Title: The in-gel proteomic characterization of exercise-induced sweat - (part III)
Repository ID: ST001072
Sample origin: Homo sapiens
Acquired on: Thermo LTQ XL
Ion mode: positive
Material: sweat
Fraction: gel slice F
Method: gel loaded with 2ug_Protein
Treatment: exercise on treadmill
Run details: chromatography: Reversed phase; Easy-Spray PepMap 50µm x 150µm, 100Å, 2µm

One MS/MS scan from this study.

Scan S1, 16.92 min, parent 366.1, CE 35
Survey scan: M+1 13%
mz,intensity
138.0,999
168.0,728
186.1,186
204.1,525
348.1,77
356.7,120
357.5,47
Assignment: Tentatively Glycan Lacto-N-biose, CC(=O)NC1C(O)OC(CO)C(O)C1OC1OC(CO)C(O)C(O)C1O or a related isomer (C14H25NO11, [M+H-H2O]+). The call may need more than this one scan. Estimated probability 0.67.
Possible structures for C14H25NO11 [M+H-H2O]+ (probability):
- Glycan Lacto-N-biose, CC(=O)NC1C(O)OC(CO)C(O)C1OC1OC(CO)C(O)C(O)C1O 0.14
- Gal.beta.1-4GlcNAc, CC(=O)NC1C(O)OC(CO)C(OC2OC(CO)C(O)C(O)C2O)C1O 0.05
- GlcNAcbeta1-3Galbeta, CC(=O)NC1C(OC2C(O)C(O)OC(CO)C2O)OC(CO)C(O)C1O 0.03
- beta-Galp-(1->6)-GlcNAcp, CC(=O)NC1C(O)OC(COC2OC(CO)C(O)C(O)C2O)C(O)C1O 0.03
- beta-GalNAc-(1->4)-Gal, CC(=O)NC1C(OC2C(CO)OC(O)C(O)C2O)OC(CO)C(O)C1O 0.03
- none of these 0.72
